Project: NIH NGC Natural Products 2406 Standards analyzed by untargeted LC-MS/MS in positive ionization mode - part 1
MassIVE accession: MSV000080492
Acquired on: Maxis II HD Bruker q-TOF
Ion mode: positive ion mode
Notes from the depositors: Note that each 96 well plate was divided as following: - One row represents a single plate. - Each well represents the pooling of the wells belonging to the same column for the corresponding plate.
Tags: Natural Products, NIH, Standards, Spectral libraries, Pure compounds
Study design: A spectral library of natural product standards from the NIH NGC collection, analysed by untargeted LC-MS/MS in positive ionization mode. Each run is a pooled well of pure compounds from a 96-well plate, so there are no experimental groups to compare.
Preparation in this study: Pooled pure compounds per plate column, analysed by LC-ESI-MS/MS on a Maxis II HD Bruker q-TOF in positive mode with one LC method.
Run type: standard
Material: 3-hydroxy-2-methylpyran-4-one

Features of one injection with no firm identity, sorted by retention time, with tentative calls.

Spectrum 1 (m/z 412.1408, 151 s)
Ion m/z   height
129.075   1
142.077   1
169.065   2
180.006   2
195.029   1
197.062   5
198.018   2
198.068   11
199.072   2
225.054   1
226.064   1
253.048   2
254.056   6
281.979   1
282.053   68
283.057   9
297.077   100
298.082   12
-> Ion formula probably C22H22NO7+.
Chance of each structure for C22H21NO7 [M+H]+: COc1ccccc1Oc1coc2c(CN3CCCC3C(=O)O)c(O)ccc2c1=O: 8% | COc1ccc(Oc2coc3c(CN4CCCC4C(=O)O)c(O)ccc3c2=O)cc1: 5% | COc1cc2ccc3cc(O)cc(C(=O)N4CCCC4C(=O)O)c3c2c(O)c1OC (in silico): 3% | something else: 84%

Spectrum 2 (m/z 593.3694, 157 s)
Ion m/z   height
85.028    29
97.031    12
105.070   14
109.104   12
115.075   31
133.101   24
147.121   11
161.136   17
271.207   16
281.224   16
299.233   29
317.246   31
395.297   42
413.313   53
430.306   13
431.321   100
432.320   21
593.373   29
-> Neutral losses: C6H10O5 to 431.321. Ion C33H53O9+, likely [M+H]+ of C33H52O9; structure open.

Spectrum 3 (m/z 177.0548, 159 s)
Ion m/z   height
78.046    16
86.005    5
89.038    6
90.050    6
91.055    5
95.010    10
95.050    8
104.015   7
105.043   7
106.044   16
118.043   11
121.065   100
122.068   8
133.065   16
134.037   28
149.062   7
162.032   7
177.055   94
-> Neutral losses: CO2 to 133.065. [M+H]+ of C10H8O3; a weak lead is herniarin, COc1ccc2ccc(=O)oc2c1 or something close to it.
Chance of each structure for C10H8O3 [M+H]+: herniarin, COc1ccc2ccc(=O)oc2c1: 21% | 6-methoxycoumarin, COc1ccc2oc(=O)ccc2c1: 7% | 6-methoxy-3-methylidene-2-benzofuran-1-one, C=C1OC(=O)c2cc(OC)ccc21: 5% | something else: 67%

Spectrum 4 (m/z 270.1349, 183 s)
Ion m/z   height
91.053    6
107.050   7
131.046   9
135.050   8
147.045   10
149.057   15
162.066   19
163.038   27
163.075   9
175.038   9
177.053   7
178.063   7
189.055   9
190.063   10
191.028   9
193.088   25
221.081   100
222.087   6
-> [M+NH4]+ of C13H16O5; best candidate, uncertain: Methyl 3,4,5-trimethoxycinnamate, COC(=O)C=Cc1cc(OC)c(OC)c(OC)c1.
Chance of each structure for C13H16O5 [M+NH4]+: Methyl 3,4,5-trimethoxycinnamate, COC(=O)C=Cc1cc(OC)c(OC)c(OC)c1: 58% | something else: 42%

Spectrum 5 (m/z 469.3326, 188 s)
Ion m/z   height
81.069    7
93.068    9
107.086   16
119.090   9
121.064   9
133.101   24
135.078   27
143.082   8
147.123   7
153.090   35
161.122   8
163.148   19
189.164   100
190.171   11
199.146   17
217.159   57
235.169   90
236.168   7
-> Ion formula probably C30H45O4+.

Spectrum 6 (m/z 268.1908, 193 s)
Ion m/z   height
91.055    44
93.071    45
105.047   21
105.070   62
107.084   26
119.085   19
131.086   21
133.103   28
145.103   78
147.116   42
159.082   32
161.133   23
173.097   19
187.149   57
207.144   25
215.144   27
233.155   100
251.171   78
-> Neutral losses: H2O + NH3 to 233.155. Ion C15H26NO3+, likely [M+H]+ of C15H25NO3; structure open.

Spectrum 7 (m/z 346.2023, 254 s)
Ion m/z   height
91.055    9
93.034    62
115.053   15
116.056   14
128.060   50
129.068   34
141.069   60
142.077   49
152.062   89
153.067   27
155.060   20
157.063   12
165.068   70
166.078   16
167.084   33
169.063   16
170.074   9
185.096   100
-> Ion formula probably C20H28NO4+.

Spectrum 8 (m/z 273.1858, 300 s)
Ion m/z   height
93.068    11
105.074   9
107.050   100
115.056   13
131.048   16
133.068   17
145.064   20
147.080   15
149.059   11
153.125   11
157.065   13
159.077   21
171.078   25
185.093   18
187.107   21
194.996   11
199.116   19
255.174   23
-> Neutral losses: H2O to 255.174. Ion formula probably C18H25O2+.
Chance of each structure for C18H24O2 [M+H]+: estra-1,3,5(10)-triene-3,16beta-diol, CC12CCC3c4ccc(O)cc4CCC3C1CC(O)C2: 7% | Delta3,2-Hydroxylbakuchiol, C=CC(C)(C=Cc1ccc(O)cc1)CC=CC(C)(C)O: 4% | 6-ethenyl-8-(4-hydroxyphenyl)-2,6-dimethyloct-7-en-3-one, C=CC(C)(C=Cc1ccc(O)cc1)CCC(=O)C(C)C: 3% | something else: 86%

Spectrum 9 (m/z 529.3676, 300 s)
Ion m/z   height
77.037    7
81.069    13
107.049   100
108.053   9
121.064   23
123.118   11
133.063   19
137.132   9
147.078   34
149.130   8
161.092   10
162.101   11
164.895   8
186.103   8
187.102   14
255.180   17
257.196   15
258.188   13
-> Ion formula probably C36H49O3+.
Chance of each structure for C36H48O3 [M+H]+: C=CC(C)(C=Cc1ccc(OC(C)(C)C(O)CCC(C)(C=C)C=Cc2ccc(O)cc2)cc1)CCC=C(C)C: 40% | something else: 60%

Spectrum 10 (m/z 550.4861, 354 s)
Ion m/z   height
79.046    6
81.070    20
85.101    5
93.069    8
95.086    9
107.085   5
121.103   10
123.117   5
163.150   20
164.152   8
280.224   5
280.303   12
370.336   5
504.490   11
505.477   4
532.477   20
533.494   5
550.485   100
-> Neutral losses: H2O to 532.477. Ion formula probably C34H64NO4+. A better scan would help confirm this.
